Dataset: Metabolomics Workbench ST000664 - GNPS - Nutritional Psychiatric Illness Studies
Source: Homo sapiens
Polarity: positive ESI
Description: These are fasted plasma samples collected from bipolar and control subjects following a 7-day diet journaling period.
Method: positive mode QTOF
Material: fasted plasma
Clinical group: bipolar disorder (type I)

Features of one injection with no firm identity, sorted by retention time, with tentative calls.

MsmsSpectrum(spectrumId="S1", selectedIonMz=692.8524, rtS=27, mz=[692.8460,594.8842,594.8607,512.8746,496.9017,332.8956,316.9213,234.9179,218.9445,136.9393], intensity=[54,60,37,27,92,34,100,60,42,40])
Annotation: Likely inorganic or metal-containing ion.

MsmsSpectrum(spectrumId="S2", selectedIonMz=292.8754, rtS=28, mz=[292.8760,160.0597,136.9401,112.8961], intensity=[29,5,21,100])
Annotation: Probably not a sample metabolite as such: salt cluster ion, C2H6O6ClPNaK2+.

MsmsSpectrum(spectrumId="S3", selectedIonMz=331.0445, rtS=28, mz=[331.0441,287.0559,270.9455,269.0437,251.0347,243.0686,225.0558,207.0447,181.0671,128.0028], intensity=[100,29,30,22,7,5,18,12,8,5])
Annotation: Tentative composition C16H11O8+. This scan alone may not settle the call.
Structure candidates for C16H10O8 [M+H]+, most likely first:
2-(2,6-dicarboxyphenyl)benzene-1,3-dicarboxylic acid, O=C(O)c1cccc(C(=O)O)c1-c1c(C(=O)O)cccc1C(=O)O 10%
something else 90%
Peak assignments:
225.0558 C14H9O3+
269.0437 C15H9O5+ (loss of CH2O3)
287.0559 C15H11O6+ (loss of CO2)
331.0441 C16H11O8+ precursor

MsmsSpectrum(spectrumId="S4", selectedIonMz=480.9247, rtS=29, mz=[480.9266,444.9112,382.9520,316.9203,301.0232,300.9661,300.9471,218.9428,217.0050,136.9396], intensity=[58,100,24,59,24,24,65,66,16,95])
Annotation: Likely inorganic or metal-containing ion.

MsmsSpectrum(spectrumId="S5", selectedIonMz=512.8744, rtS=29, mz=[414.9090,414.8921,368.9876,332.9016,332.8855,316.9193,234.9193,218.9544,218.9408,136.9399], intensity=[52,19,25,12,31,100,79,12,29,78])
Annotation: Likely inorganic or metal-containing ion. This scan alone may not settle the call.

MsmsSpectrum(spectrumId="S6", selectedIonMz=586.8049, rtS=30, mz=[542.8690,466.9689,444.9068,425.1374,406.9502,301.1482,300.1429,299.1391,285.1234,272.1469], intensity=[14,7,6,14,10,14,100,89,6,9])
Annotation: Likely inorganic or metal-containing ion. This scan alone may not settle the call.

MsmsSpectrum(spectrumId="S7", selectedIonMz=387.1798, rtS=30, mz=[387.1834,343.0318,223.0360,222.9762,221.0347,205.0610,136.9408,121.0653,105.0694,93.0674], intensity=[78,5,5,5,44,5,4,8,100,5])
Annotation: Tentative composition C22H27O6+.
Structure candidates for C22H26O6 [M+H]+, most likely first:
Cc1ccc(C2OC3COC(c4ccc(C)cc4)OC3C(C(O)CO)O2)cc1 46%
Cc1cccc(C2OC3COC(c4cccc(C)c4)OC3C(C(O)CO)O2)c1 10%
something else 44%
Peak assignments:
105.0694 C8H9+
121.0653 C8H9O+
387.1834 C22H27O6+ precursor

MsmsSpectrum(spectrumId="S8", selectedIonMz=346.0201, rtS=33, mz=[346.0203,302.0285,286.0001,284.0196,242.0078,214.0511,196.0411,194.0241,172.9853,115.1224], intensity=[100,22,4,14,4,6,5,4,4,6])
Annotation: Likely metal adduct ion.
